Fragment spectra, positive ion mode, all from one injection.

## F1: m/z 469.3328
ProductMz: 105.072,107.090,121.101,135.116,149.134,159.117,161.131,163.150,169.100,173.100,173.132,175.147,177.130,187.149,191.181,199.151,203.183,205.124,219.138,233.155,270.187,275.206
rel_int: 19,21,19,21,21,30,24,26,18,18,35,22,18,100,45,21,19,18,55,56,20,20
ion: C8H9+,-,C9H13+,C10H15+,C11H17+,C12H15+,C12H17+,C12H19+,C13H13+,-,C13H17+,C13H19+,C12H17O+,C14H19+,C14H23+,-,-,C13H17O2+,C14H19O2+,C15H21O2+,-,-
Annotation?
Ion formula probably C30H45O4+. Estimated probability 0.55. It comes off at 8.8 min.

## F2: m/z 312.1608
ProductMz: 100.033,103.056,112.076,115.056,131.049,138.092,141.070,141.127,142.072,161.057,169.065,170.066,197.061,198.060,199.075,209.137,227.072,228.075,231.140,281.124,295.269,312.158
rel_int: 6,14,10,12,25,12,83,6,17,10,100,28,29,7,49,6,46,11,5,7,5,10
ion: -,-,C6H10NO+,C9H7+,C9H7O+,C8H12NO+,C11H9+,C9H17O+,-,-,C12H9O+,-,-,C9H12NO2S+,-,C13H21S+,C11H15O3S+ (C5H11N lost),-,-,C15H21O3S+ (CH5N lost),-,-
Annotation?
Ion formula probably C16H26NO3S+. Estimated probability 0.63. It comes off at 8.5 min.

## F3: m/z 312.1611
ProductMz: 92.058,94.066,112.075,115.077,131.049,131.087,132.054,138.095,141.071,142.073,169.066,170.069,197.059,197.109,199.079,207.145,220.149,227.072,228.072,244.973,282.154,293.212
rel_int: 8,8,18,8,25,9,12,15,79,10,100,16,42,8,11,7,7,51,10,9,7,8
ion: -,C6H8N+,C6H10NO+,C6H11O2+,C9H7O+,C10H11+,-,-,C11H9+,-,C12H9O+,-,C13H9O2+,-,-,-,-,C14H11O3+ (C5H11N lost),-,-,-,-
What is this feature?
[M+H]+ of C19H21NO3; best candidate, uncertain: Piperettine, O=C(C=CC=CC=Cc1ccc2c(c1)OCO2)N1CCCCC1. Likely class: Benzodioxoles. Estimated probability 0.66. It comes off at 8.6 min.
Chance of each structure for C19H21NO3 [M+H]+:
Piperettine, O=C(C=CC=CC=Cc1ccc2c(c1)OCO2)N1CCCCC1 0.66
not listed 0.34

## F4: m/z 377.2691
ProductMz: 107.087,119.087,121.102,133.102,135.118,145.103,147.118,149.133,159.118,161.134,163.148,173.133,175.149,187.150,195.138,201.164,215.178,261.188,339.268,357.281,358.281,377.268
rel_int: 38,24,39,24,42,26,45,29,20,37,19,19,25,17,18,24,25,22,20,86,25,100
ion: C8H11+,C9H11+,C9H13+,C10H13+,C10H15+,C11H13+,C11H15+,C11H17+,C12H15+,C12H17+,C12H19+,C13H17+,C13H19+,C14H19+,C12H19O2+,C15H21+,C16H23+,C17H25O2+,-,-,-,C23H37O4+ (precursor)
Best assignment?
Ion formula probably C23H37O4+. Estimated probability 0.79. It comes off at 8.5 min.

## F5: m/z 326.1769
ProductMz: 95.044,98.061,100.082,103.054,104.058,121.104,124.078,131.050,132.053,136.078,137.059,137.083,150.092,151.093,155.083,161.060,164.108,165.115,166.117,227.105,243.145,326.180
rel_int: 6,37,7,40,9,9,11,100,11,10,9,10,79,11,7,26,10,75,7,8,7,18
ion: -,C5H8NO+,-,C8H7+,-,-,-,C9H7O+,-,C8H10NO+,C8H9O2+,-,C9H12NO+,-,-,C10H9O2+,C10H14NO+,-,-,C15H15O2+ (C5H9NO lost),-,-
Which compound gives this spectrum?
[M+H]+ of C20H23NO3; best candidate, uncertain: O=C(C=CC=CCCC=Cc1ccc2c(c1)OCO2)N1CCCC1. Likely class: Benzodioxoles. Estimated probability 0.60. It comes off at 8.6 min.
Chance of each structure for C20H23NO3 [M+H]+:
O=C(C=CC=CCCC=Cc1ccc2c(c1)OCO2)N1CCCC1 0.60
not listed 0.40

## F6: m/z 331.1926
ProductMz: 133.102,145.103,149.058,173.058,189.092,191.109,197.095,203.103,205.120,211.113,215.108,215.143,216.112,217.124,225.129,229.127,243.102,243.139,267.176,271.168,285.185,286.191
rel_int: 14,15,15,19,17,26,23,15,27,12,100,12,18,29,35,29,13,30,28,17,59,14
ion: C10H13+,C11H13+,-,C11H9O2+,C12H13O2+,C12H15O2+,C14H13O+,-,-,C15H15O+,C14H15O2+,C15H19O+,-,C14H17O2+,C16H17O+,-,C15H15O3+ (C5H12O lost),C16H19O2+ (C4H8O2 lost),C19H23O+ (CH2O2 + H2O lost),C18H23O2+ (C2H4O2 lost),C19H25O2+ (CH2O2 lost),-
Identity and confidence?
[M+H]+ of C20H26O4; best candidate, uncertain: Carnosol, CC(C)c1cc2c(c(O)c1O)C13CCCC(C)(C)C1CC2OC3=O. Likely class: Prenol lipids. Estimated probability 0.61. It comes off at 8.6 min.
Chance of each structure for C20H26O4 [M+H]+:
Carnosol, CC(C)c1cc2c(c(O)c1O)C13CCCC(C)(C)C1CC2OC3=O 0.61
CC(C)c1cc2c(c(O)c1O)C1C3CCC(C)(C)C1CC2OC3=O 0.05
CC(C)c1cc(O)c2c(c1O)C1CC3C(C)(C)CCCC23C(=O)O1 0.04
CC(C)C1=CC(=O)C2=C(CCC3C(C)(C)CCCC23C(=O)O)C1=O 0.03
not listed 0.27

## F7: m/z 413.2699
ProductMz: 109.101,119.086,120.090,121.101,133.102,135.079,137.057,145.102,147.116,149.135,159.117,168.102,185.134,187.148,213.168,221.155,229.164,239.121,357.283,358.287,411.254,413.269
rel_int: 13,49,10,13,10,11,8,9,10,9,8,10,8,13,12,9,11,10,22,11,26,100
ion: C8H13+,C9H11+,-,C9H13+,C10H13+,-,C6H10NaO2+,C11H13+,-,C11H17+,C12H15+,-,C14H17+,-,-,C14H21O2+,-,-,-,-,-,C24H38NaO4+ (precursor)
Which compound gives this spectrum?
Tentatively 12-Ketolithocholic acid, CC(CCC(=O)O)C1CCC2C3CCC4CC(O)CCC4(C)C3CC(=O)C12C or a related isomer (C24H38O4, [M+Na]+). This scan alone may not settle the call. Estimated probability 0.67. It comes off at 8.5 min.
Chance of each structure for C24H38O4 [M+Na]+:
12-Ketolithocholic acid, CC(CCC(=O)O)C1CCC2C3CCC4CC(O)CCC4(C)C3CC(=O)C12C 0.26
3a,7k-chenodeoxy-cholic-acid, CC(CCC(=O)O)C1CCC2C3C(=O)CC4CC(O)CCC4(C)C3CCC12C 0.24
CC(CCC(=O)O)C1CCC2C3CC(=O)C4CC(O)CCC4(C)C3CCC12C 0.08
not listed 0.42

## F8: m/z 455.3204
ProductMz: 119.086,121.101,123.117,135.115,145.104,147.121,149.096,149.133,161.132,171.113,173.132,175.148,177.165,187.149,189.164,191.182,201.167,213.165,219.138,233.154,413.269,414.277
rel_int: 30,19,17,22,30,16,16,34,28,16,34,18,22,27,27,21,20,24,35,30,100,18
ion: C9H11+,C9H13+,C9H15+,-,-,-,C10H13O+,C11H17+,C12H17+,-,C13H17+,C13H19+,C13H21+,C14H19+,C14H21+,C14H23+,C15H21+,C16H21+,C14H19O2+,C15H21O2+,C26H37O4+ (C3H6 lost),-
Which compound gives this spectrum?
Ion formula C29H43O4+; adduct and structure open. This scan alone may not settle the call. Estimated probability 0.95. It comes off at 8.3 min.

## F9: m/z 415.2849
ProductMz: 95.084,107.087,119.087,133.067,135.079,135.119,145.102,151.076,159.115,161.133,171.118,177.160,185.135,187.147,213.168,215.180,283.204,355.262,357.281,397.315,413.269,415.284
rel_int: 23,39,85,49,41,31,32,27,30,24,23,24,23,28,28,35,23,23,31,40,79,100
ion: C7H11+,C8H11+,C9H11+,C9H9O+,-,C10H15+,C11H13+,C9H11O2+,-,C12H17+,C13H15+,-,C14H17+,C14H19+,-,C16H23+,C20H27O+,C24H35O2+ (C2H4O2 lost),C24H37O2+ (C2H2O2 lost),-,-,C26H39O4+ (precursor)
Which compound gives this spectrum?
Ion formula probably C26H39O4+. Estimated probability 0.78. It comes off at 8.6 min.

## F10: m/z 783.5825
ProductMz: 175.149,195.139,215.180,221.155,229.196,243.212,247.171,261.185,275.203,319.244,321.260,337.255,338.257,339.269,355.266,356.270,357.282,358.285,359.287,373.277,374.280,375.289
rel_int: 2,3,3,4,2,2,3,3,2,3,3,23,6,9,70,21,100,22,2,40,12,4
ion: -,-,-,-,-,-,-,-,-,-,-,C24H33O+,-,C24H35O+,C24H35O2+,-,C24H37O2+,-,-,C24H37O3+,-,C24H39O3+
Identity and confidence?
Ion formula probably C48H79O8+. This scan alone may not settle the call. Estimated probability 0.77. It comes off at 8.4 min.

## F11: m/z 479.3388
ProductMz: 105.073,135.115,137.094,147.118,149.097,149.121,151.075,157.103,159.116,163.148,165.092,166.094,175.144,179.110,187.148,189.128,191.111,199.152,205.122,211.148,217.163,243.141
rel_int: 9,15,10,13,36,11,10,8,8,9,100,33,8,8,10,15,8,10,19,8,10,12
ion: -,-,-,C11H15+,C10H13O+,-,C9H11O2+,C12H13+,C12H15+,C12H19+,C10H13O2+,-,-,-,C14H19+,C13H17O+,-,-,C13H17O2+,C16H19+,-,C16H19O2+
Annotation?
Ion formula probably C28H47O6+. This scan alone may not settle the call. Estimated probability 0.68. It comes off at 8.3 min.

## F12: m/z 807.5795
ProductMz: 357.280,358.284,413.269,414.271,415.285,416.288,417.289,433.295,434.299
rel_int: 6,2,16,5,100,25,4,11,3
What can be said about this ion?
Ion formula probably C48H80NaO8+. This scan alone may not settle the call. Estimated probability 0.83. It comes off at 8.4 min.

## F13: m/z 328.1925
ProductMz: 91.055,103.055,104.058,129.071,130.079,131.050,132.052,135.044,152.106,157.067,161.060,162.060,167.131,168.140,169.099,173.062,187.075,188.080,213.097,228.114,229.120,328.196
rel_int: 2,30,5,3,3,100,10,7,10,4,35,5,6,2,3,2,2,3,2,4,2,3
ion: -,C8H7+,-,-,-,C9H7O+,-,C8H7O2+,C9H14NO+,-,C10H9O2+,-,-,-,-,-,-,-,-,-,-,-
Annotation?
Ion formula probably C20H26NO3+. This scan alone may not settle the call. Estimated probability 0.62. It comes off at 9.0 min.

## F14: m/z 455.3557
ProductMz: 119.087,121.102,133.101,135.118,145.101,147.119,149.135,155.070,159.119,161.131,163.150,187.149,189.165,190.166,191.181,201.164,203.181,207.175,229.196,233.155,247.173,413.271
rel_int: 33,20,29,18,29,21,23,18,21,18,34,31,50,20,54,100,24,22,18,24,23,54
ion: C9H11+,C9H13+,C10H13+,C10H15+,C11H13+,-,C11H17+,C8H11O3+,-,C12H17+,C12H19+,C14H19+,C14H21+,-,C14H23+,C15H21+,C15H23+,C14H23O+,C17H25+,C15H21O2+,-,-
Which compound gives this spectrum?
Ion formula probably C30H47O3+. Estimated probability 0.89. It comes off at 8.1 min.

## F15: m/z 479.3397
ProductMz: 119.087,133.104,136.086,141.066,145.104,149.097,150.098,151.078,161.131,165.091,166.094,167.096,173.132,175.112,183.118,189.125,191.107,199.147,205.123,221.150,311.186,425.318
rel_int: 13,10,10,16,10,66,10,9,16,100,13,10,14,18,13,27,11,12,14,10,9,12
ion: C9H11+,-,-,-,-,C10H13O+,-,-,C12H17+,C10H13O2+,-,-,C13H17+,C12H15O+,C14H15+,-,C12H15O2+,C15H19+,C13H17O2+,-,C17H27O5+,-
Best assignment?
Ion formula probably C28H47O6+. This scan alone may not settle the call. Estimated probability 0.66. It comes off at 8.2 min.

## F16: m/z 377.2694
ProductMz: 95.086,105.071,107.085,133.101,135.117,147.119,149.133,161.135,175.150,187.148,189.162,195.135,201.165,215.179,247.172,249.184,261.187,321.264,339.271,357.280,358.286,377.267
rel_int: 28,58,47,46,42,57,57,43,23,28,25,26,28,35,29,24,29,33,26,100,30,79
ion: C7H11+,C8H9+,C8H11+,C10H13+,C10H15+,C11H15+,C11H17+,-,C13H19+,C14H19+,C14H21+,-,C15H21+,C16H23+,C16H23O2+,C16H25O2+,C17H25O2+,-,-,-,-,C23H37O4+ (precursor)
Identity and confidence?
Ion formula C23H37O4+; adduct and structure open. Likely class: Steroids and steroid derivatives. Estimated probability 0.91. It comes off at 8.6 min.

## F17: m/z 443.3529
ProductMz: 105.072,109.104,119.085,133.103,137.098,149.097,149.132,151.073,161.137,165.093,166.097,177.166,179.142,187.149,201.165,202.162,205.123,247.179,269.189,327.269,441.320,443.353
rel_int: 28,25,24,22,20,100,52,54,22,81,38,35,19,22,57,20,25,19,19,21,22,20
ion: C8H9+,-,C9H11+,C10H13+,C9H13O+,C10H13O+,C11H17+,-,-,C10H13O2+,-,C13H21+,C12H19O+,C14H19+,C15H21+,-,C13H17O2+,-,C19H25O+,C23H35O+,-,C29H47O3+ (precursor)
What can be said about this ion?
Ion formula probably C29H47O3+. Estimated probability 0.78. It comes off at 8.8 min.

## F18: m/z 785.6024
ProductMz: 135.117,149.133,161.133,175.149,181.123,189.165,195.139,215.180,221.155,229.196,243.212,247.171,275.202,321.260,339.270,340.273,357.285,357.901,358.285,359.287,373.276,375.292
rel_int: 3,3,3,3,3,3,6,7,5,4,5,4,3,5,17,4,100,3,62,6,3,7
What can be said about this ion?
Ion formula C48H81O8+; adduct and structure open. Some main peaks are unassigned, so the spectrum may be mixed. It comes off at 8.4 min.

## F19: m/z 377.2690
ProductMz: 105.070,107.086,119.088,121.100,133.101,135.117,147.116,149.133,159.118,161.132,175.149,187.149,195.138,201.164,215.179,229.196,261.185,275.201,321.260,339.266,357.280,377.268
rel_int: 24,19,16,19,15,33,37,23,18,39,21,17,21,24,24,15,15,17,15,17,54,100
ion: C8H9+,C8H11+,C9H11+,C9H13+,C10H13+,C10H15+,C11H15+,C11H17+,C12H15+,C12H17+,C13H19+,C14H19+,C12H19O2+,C15H21+,C16H23+,C17H25+,C17H25O2+,C18H27O2+,-,-,-,C23H37O4+ (precursor)
Identity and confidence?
Ion formula probably C23H37O4+. Estimated probability 0.79. It comes off at 8.5 min.

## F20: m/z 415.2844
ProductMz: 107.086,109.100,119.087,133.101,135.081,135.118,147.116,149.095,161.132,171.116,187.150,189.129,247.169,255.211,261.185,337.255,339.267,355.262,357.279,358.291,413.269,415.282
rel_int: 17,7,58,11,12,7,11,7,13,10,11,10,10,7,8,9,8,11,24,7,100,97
ion: C8H11+,-,C9H11+,-,C9H11O+,C10H15+,-,-,-,-,C14H19+,C13H17O+,-,-,-,-,-,C22H36NaO2+ (C2H4O2 lost),-,-,-,C24H40NaO4+ (precursor)
Best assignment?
Ion formula probably C24H40NaO4+. This scan alone may not settle the call. Estimated probability 0.84. It comes off at 8.4 min.

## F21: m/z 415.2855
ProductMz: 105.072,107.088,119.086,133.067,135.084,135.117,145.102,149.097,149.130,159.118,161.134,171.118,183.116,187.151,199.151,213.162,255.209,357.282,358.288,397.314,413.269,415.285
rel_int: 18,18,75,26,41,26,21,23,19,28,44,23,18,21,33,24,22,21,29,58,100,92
ion: -,-,C9H11+,C9H9O+,-,-,C11H13+,C10H13O+,-,C12H15+,C12H17+,C13H15+,-,-,-,-,-,C24H37O2+ (H3NaO2 lost),-,-,-,C24H40NaO4+ (precursor)
Best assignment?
Ion formula C24H40NaO4+; adduct and structure open. This scan alone may not settle the call. Estimated probability 0.91. It comes off at 8.6 min.

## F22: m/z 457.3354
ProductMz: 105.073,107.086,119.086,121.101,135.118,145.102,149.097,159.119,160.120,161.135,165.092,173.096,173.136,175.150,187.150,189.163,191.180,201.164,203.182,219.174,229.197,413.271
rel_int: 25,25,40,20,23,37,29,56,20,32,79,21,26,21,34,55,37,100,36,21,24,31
ion: -,C8H11+,C9H11+,C9H13+,C10H15+,C11H13+,C10H13O+,C12H15+,-,C12H17+,C10H13O2+,C12H13O+,-,C13H19+,C14H19+,C14H21+,C14H23+,C15H21+,C15H23+,C15H23O+,C17H25+,C26H37O4+ (C3H8 lost)
Best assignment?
Ion formula probably C29H45O4+. This scan alone may not settle the call. Estimated probability 0.73. It comes off at 8.1 min.
Chance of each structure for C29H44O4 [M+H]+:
CC(=CCCC(C)=CCCC1(C)CCc2c(C)c(O)c(C)c(C)c2O1)CCC=C(CO)CO 0.12
CC(=O)OC1CCC23CC24CCC2(C)C5C(C)CCC(=O)OC5CC2(C)C4CCC3C1(C)C 0.03
not listed 0.85

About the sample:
Sample origin: Homo sapiens
Mass spectrometer: maXis
Study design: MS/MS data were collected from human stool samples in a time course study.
Material: stool
Method: maXis instrument, MS/MS
Study: Human Stool Study from Human Stool
